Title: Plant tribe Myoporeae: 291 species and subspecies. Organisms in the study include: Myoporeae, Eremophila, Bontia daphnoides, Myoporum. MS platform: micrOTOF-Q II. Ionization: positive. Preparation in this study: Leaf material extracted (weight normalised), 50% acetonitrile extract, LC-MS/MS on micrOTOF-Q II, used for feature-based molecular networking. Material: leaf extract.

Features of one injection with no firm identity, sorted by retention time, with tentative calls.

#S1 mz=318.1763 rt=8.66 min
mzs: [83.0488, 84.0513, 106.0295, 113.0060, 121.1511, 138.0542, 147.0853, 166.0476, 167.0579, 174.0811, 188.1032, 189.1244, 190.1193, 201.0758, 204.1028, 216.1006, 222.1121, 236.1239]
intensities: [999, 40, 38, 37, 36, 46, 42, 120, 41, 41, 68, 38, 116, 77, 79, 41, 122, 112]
Tentative formulas, best first: C15H28NO4S+, score 0.09.

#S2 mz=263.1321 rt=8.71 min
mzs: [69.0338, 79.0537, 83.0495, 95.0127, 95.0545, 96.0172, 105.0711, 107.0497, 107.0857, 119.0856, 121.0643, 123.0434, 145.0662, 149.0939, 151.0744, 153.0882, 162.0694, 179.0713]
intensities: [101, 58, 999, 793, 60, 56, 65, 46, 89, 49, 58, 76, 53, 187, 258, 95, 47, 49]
Tentative formulas, best first: C12H23O4S+, score 0.29. By mass alone: 107.0857 C8H11+.

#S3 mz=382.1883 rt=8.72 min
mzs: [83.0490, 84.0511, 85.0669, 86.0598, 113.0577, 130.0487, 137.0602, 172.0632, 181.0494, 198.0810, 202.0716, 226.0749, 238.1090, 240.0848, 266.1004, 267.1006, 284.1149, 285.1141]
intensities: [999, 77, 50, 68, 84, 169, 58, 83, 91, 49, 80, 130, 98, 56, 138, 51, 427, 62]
By mass alone: 86.0598 C4H8NO+.

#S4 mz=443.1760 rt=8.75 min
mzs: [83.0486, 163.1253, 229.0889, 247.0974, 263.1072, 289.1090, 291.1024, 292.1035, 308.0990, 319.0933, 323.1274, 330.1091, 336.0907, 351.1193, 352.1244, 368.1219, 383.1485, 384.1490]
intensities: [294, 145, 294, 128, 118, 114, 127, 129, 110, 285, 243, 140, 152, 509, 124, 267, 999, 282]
Losses from the precursor: C2H4O2 to 383.1485, C6H12O6 to 263.1072.

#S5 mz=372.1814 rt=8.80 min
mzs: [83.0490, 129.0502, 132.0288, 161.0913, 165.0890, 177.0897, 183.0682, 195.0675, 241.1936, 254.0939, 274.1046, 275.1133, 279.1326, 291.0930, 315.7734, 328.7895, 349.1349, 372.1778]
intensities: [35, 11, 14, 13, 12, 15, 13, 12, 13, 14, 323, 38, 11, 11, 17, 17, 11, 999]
Tentative formulas, best first: C21H26NO5+, score 0.56. Under C21H26NO5+: main product ions: 274.1046 C15H16NO4+, 254.0939 C19H12N+, 241.1936 C18H25+, 177.0897 C11H13O2+, 132.0288 C4H6NO4+, 83.0490 C5H7O+.

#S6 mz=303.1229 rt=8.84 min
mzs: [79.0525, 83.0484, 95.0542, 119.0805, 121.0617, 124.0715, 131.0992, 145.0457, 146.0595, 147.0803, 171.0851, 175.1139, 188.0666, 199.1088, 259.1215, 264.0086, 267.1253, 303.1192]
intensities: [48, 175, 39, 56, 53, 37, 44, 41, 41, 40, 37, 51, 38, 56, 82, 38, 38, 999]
Tentative composition C15H20NaO5+. Another ion of the same compound would help confirm this.

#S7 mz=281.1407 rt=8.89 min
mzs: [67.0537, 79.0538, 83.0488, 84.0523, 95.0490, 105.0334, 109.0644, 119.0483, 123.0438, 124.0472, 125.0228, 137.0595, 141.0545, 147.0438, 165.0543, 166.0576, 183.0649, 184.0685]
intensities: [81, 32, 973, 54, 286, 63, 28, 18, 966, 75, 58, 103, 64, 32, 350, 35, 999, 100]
C15H21O5+; most likely C15H20O5 as [M+H]+. No structure assigned. (p = 0.82).
Assigned peaks: 67.0537 C5H7+; 83.0488 C5H7O+; 95.0490 C6H7O+; 105.0334 C7H5O+; 123.0438 C7H7O2+; 125.0228 C6H5O3+; 137.0595 C8H9O2+; 141.0545 C7H9O3+; 165.0543 C9H9O3+; 183.0649 C9H11O4+ loss of C6H10O

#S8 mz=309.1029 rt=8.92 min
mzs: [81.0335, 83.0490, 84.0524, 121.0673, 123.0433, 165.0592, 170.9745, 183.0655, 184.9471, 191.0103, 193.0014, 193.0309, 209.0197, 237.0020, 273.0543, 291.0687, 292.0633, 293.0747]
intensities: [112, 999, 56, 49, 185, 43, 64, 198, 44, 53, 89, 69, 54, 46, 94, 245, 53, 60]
Tentative formulas, best first: C13H17N4O3S+, score 0.28.

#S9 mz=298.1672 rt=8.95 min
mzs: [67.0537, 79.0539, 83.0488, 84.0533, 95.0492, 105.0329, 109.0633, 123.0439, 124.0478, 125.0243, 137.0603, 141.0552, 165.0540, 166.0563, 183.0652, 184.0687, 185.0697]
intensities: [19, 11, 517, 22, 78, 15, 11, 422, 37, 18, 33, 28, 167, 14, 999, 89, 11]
Tentative composition C15H24NO5+. (p = 0.76).
Assigned peaks: 83.0488 C5H7O+; 95.0492 C6H7O+; 123.0439 C7H7O2+; 165.0540 C9H9O3+; 183.0652 C9H11O4+

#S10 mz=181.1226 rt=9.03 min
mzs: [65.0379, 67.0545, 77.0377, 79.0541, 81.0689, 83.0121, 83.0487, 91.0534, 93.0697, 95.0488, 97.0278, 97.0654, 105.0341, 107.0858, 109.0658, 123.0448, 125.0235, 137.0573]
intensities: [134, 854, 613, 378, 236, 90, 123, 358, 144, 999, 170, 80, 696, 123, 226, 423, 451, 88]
C11H17O2+; most likely C11H16O2 as [M+H]+. No structure assigned. (p = 0.82).
Assigned peaks: 65.0379 C5H5+; 67.0545 C5H7+; 77.0377 C6H5+; 79.0541 C6H7+; 81.0689 C6H9+; 83.0121 C4H3O2+ loss of C7H14; 83.0487 C5H7O+ loss of C6H10O; 91.0534 C7H7+ loss of C4H10O2; 93.0697 C7H9+ loss of C4H8O2; 95.0488 C6H7O+ loss of C5H10O; 97.0278 C5H5O2+ loss of C6H12; 97.0654 C6H9O+ loss of C5H8O; 107.0858 C8H11+ loss of C3H6O2; 109.0658 C7H9O+ loss of C4H8O; 123.0448 C7H7O2+ loss of C4H10

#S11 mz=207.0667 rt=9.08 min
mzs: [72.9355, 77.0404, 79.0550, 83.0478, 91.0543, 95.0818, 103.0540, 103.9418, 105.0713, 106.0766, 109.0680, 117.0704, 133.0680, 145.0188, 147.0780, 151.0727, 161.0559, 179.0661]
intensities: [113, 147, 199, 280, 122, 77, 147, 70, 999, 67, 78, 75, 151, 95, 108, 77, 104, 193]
C11H11O4+; most likely C11H10O4 as [M+H]+. No structure assigned.

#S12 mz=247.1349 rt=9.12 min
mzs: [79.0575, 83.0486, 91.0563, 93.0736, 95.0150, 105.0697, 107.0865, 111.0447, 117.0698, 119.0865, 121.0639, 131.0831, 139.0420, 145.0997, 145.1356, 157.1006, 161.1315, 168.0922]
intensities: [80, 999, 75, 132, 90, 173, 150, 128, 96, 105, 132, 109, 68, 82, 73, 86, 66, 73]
C15H19O3+; most likely C15H18O3 as [M+H]+. No structure assigned. (p = 0.75).
Assigned peaks: 83.0486 C5H7O+; 105.0697 C8H9+; 107.0865 C8H11+; 111.0447 C6H7O2+; 117.0698 C9H9+; 119.0865 C9H11+; 121.0639 C8H9O+; 145.0997 C11H13+; 157.1006 C12H13+ loss of C3H6O3; 161.1315 C12H17+ loss of C3H2O3

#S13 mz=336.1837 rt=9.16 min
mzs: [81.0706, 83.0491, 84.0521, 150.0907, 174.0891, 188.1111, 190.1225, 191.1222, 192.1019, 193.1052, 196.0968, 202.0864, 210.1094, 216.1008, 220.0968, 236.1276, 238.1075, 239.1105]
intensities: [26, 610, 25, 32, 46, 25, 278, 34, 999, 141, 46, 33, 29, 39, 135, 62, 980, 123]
Tentative formulas, best first: C18H26NO5+, score 0.62. Under C18H26NO5+: fragment formulas: 238.1075 C12H16NO4+, 236.1276 C13H18NO3+, 220.0968 C12H14NO3+, 196.0968 C10H14NO3+, 192.1019 C11H14NO2+, 190.1225 C12H16NO+, 83.0491 C5H7O+. Losses from the precursor: C6H10O4 to 190.1225.

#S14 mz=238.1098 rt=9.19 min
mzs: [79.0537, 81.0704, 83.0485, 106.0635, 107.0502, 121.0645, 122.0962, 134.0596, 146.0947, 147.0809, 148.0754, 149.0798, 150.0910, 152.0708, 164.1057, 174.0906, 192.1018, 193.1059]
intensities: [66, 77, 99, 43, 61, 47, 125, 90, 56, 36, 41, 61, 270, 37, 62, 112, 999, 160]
C12H16NO4+; most likely C12H15NO4 as [M+H]+. No structure assigned. (p = 0.82).
Assigned peaks: 79.0537 C6H7+; 81.0704 C6H9+; 83.0485 C5H7O+; 106.0635 C7H8N+; 107.0502 C7H7O+; 121.0645 C8H9O+; 122.0962 C8H12N+; 134.0596 C8H8NO+; 146.0947 C10H12N+ loss of C2H4O4; 148.0754 C9H10NO+ loss of C3H6O3; 149.0798 C6H13O4+ loss of C6H3N; 150.0910 C9H12NO+ loss of C3H4O3; 164.1057 C10H14NO+ loss of C2H2O3; 174.0906 C11H12NO+ loss of CH2O2 + H2O; 192.1018 C11H14NO2+ loss of CH2O2

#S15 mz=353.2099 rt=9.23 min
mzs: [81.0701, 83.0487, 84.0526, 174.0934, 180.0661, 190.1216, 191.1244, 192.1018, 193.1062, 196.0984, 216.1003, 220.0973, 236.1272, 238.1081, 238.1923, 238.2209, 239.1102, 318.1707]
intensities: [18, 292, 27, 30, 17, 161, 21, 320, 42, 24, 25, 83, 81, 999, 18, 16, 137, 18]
Tentative formulas, best first: C18H29N2O5+, score 0.19.
